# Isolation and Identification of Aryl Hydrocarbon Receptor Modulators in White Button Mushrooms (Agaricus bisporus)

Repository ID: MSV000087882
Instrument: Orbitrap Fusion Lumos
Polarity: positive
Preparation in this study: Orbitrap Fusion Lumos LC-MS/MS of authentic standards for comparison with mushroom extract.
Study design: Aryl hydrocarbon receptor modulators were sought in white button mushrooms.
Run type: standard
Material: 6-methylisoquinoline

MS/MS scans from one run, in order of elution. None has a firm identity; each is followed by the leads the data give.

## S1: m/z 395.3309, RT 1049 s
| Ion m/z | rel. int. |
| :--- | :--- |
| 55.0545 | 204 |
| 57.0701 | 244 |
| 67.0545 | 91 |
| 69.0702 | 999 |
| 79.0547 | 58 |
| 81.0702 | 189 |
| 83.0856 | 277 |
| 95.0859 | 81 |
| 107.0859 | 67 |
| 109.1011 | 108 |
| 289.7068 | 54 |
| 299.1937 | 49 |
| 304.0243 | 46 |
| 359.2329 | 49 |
Ion C28H43O+, likely [M+H]+ of C28H42O; structure open. Estimated probability 0.70.
Peak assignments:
- 55.0545 C4H7+
- 57.0701 C4H9+
- 67.0545 C5H7+
- 69.0702 C5H9+
- 79.0547 C6H7+
- 81.0702 C6H9+
- 83.0856 C6H11+
- 95.0859 C7H11+
- 107.0859 C8H11+
- 109.1011 C8H13+
Possible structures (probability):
- 0.33 CC(C)C(C)C=CC(C)C1CC=C2C3=C(CCC21C)C1(C)CCC(O)CC1=CC3 as [M+H]+
- 0.14 Cerevisterol, CC(C)C(C)C=CC(C)C1CCC2C3=CC(O)C4(O)CC(O)CCC4(C)C3CCC21C as [M+H-2H2O]+
- 0.53 something else

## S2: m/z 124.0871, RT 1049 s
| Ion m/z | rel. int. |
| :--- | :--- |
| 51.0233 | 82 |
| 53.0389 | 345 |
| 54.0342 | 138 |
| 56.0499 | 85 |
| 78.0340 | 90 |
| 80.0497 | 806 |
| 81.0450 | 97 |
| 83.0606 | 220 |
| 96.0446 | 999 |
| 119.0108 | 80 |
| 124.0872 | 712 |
Ion C6H10N3+, likely [M+H]+ of C6H9N3; structure open. Estimated probability 0.98.
Peak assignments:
- 51.0233 C4H3+
- 53.0389 C4H5+
- 54.0342 C3H4N+
- 56.0499 C3H6N+
- 78.0340 C5H4N+
- 80.0497 C5H6N+
- 81.0450 C4H5N2+
- 83.0606 C4H7N2+
- 124.0872 precursor
Possible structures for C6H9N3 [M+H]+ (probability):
- 0.12 benzene-1,3,5-triamine, Nc1cc(N)cc(N)c1
- 0.05 2,5-dimethylpyrimidin-4-amine, Cc1ncc(C)c(N)n1
- 0.04 2-amino-4,6-dimethylpyrimidine, Cc1cc(C)nc(N)n1
- 0.79 something else

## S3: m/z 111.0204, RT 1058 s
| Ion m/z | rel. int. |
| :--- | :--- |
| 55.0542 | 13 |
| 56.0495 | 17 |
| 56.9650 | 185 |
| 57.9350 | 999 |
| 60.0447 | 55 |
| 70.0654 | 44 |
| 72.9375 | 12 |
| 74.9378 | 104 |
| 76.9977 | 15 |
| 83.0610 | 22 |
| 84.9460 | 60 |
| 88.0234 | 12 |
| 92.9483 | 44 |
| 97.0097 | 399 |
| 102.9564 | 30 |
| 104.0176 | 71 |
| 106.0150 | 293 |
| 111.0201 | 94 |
Reads as inorganic or metal-containing ion. A better scan would help confirm this. Estimated probability 0.78.

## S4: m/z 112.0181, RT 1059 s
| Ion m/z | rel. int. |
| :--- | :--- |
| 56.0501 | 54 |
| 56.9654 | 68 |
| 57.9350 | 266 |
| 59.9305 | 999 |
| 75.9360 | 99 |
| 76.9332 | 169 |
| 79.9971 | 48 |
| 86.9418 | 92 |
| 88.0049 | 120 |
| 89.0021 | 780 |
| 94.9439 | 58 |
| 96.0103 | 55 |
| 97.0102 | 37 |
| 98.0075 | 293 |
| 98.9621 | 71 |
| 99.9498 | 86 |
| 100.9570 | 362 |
Reads as inorganic or metal-containing ion. Estimated probability 0.80.

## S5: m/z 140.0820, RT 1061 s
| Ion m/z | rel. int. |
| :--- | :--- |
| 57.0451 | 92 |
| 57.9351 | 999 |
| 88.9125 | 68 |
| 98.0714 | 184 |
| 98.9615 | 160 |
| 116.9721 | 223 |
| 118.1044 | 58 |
Ion C6H10N3O+, likely [M+H]+ of C6H9N3O; structure open. Much of the strong signal is not assigned to this ion.

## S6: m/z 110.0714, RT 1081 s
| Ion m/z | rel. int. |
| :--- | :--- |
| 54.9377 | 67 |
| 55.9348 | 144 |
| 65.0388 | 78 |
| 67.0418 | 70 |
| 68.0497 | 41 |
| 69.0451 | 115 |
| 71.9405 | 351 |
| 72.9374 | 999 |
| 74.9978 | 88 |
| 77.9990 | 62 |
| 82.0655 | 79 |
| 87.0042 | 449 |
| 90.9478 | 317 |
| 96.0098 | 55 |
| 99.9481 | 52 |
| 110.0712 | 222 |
Ion formula probably C5H8N3+. Possibly formed in the source. Much of the strong signal is not assigned to this ion.

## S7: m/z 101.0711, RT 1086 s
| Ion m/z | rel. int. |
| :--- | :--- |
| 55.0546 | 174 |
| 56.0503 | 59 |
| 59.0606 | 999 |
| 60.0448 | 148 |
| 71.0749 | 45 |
Ion C4H9N2O+, likely [M+H]+ of C4H8N2O; structure open. Estimated probability 0.89.
Peak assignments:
- 56.0503 C3H6N+
- 59.0606 C2H7N2+
- 60.0448 C2H6NO+

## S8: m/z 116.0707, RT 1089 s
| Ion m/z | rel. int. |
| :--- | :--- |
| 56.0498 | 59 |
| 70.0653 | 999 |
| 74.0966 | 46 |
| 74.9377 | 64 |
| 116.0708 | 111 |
Likely Proline, O=C(O)C1CCCN1 or a close isomer (C5H9NO2, [M+H]+). Estimated probability 0.79.
Peak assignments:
- 56.0498 C3H6N+
- 70.0653 C4H8N+
- 116.0708 precursor
Possible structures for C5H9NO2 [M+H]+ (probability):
- 0.39 Proline, O=C(O)C1CCCN1
- 0.03 2-(prop-1-enylamino)acetic acid, CC=CNCC(=O)O
- 0.58 something else

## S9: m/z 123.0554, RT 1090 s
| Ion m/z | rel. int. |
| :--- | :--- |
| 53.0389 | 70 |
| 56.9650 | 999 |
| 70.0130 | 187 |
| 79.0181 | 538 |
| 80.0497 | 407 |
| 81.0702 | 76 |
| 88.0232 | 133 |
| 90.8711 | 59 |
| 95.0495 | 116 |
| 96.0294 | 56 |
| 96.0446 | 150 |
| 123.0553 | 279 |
The ion is C6H7N2O+.

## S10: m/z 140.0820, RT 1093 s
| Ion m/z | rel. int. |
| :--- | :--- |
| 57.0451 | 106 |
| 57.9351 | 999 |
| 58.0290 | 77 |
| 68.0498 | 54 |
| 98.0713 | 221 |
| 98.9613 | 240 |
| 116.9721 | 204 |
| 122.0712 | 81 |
Ion C6H10N3O+, likely [M+H]+ of C6H9N3O; structure open. Much of the strong signal is not assigned to this ion.

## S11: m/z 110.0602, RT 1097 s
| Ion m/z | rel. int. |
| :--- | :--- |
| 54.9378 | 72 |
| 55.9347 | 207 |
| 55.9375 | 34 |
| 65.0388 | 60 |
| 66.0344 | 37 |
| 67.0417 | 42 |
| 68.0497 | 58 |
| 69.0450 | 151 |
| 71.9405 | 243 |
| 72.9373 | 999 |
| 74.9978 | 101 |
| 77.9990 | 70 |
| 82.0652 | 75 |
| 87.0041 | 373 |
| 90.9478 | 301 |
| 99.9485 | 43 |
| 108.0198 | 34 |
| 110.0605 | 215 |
Ion formula probably C6H8NO+. Much of the strong signal is not assigned to this ion.

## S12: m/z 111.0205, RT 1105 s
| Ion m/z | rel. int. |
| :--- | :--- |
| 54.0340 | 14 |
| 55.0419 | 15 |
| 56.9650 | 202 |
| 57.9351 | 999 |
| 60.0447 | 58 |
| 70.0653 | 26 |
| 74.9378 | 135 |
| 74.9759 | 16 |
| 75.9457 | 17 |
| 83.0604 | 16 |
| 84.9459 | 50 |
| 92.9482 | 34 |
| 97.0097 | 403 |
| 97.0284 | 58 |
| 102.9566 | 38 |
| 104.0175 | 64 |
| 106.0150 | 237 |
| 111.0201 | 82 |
Reads as inorganic or metal-containing ion. A better scan would help confirm this. Estimated probability 0.78.

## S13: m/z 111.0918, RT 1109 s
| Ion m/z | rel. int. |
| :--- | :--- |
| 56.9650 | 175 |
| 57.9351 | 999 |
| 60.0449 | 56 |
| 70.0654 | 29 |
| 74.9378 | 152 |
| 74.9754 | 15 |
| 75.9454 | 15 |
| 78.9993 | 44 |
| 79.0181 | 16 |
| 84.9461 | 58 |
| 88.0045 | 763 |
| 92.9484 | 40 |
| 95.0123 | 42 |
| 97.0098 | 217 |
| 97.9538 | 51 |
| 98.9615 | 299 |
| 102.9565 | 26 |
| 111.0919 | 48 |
Ion formula probably C6H11N2+. A better scan would help confirm this. Much of the strong signal is not assigned to this ion.

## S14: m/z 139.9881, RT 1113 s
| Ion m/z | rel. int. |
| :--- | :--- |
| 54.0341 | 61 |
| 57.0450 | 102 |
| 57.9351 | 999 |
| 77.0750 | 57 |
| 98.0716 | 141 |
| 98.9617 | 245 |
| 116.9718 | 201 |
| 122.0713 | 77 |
Reads as inorganic or metal-containing ion. Estimated probability 0.80.

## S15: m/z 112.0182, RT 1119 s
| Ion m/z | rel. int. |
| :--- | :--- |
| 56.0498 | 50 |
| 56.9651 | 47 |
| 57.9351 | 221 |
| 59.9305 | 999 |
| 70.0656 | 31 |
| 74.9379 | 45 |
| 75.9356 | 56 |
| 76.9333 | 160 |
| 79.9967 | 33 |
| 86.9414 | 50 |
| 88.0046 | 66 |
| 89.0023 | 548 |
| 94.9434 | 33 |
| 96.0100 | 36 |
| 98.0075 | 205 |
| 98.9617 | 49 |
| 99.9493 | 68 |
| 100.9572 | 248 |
Reads as inorganic or metal-containing ion. Estimated probability 0.80.

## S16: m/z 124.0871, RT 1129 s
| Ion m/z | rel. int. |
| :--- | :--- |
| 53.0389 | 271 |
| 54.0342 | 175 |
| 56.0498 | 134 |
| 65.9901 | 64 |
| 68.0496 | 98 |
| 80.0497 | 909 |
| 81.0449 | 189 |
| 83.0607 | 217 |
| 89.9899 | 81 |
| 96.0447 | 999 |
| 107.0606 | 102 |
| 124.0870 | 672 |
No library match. No formula scored well. Neutral losses: NH3 to 107.0606. Small ions: 107.0606 C6H7N2+, 83.0607 C4H7N2+, 81.0449 C4H5N2+, 80.0497 C5H6N+, 68.0496 C4H6N+, 56.0498 C3H6N+, 54.0342 C3H4N+, 53.0389 C4H5+.

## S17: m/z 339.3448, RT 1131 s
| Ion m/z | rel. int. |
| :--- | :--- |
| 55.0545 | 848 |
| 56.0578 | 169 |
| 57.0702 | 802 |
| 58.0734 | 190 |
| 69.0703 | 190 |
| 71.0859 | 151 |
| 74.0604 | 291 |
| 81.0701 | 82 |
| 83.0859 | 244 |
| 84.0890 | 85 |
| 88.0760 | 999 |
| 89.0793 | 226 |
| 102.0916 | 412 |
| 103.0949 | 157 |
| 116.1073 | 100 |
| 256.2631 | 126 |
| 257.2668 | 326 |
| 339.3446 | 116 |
Probably FA 22:1 amide, C22H43NO, as [M+H]+. What was isolated is the M+1 isotope of that ion. Estimated probability 0.76.

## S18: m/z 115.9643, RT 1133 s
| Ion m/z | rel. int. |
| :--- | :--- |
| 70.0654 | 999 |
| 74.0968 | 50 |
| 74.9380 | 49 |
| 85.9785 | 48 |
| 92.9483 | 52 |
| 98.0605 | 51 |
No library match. No formula scored well.

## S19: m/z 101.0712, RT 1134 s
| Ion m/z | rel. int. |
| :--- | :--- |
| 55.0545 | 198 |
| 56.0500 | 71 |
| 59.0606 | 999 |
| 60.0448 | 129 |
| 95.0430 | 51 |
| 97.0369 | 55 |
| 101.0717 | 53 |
Ion C4H9N2O+, likely [M+H]+ of C4H8N2O; structure open. Estimated probability 0.80.
Peak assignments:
- 56.0500 C3H6N+
- 59.0606 C2H7N2+
- 60.0448 C2H6NO+
- 101.0717 precursor
Possible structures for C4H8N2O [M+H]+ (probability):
- 0.20 N-(1-aminoethylidene)acetamide, CC(=O)N=C(C)N
- 0.05 N-(methyliminomethyl)acetamide, CN=CNC(C)=O
- 0.75 something else

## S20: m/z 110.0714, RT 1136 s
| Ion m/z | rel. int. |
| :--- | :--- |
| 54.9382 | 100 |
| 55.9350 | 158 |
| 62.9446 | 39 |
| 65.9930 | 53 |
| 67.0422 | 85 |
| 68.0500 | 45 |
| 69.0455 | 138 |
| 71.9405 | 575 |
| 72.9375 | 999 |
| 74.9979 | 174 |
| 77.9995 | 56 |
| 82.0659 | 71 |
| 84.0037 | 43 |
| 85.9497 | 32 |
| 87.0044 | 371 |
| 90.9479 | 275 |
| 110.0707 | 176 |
The ion is C5H8N3+. Possibly formed in the source. Much of the strong signal is not assigned to this ion.

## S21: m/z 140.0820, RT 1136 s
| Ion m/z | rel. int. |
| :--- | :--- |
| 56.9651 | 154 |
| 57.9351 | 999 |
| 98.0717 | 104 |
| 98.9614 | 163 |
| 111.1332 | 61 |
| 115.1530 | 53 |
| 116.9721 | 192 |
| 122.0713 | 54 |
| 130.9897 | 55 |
Ion C6H10N3O+, likely [M+H]+ of C6H9N3O; structure open. Much of the strong signal is not assigned to this ion.

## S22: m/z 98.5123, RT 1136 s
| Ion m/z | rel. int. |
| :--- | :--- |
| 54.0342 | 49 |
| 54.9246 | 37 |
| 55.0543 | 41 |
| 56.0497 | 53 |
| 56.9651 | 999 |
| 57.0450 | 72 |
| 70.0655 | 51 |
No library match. No formula scored well.

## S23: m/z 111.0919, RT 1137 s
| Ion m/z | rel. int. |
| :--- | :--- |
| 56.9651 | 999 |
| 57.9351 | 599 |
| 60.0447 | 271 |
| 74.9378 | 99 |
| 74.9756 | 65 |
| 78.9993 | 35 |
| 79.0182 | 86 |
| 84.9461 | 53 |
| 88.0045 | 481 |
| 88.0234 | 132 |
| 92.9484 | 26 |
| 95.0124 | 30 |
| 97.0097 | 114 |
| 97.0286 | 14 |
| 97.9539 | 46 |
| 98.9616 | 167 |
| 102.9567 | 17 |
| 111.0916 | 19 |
Ion formula probably C6H11N2+. A better scan would help confirm this. Much of the strong signal is not assigned to this ion.

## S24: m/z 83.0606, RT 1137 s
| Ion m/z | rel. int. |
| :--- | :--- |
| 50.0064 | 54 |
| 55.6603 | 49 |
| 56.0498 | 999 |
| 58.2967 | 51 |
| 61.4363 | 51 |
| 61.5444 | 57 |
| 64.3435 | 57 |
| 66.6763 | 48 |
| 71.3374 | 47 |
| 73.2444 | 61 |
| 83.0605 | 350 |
The ion is C4H7N2+. Possibly formed in the source. Estimated probability 0.91.
Peak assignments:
- 56.0498 C3H6N+
- 83.0605 precursor

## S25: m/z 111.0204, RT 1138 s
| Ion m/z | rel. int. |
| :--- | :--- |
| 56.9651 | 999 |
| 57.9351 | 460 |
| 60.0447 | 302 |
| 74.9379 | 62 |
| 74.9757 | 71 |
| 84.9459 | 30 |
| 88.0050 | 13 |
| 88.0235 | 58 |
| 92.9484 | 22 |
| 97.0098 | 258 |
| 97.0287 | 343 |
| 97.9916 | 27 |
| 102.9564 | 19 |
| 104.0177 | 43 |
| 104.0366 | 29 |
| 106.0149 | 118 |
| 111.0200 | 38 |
Reads as inorganic or metal-containing ion. A better scan would help confirm this. Estimated probability 0.78.
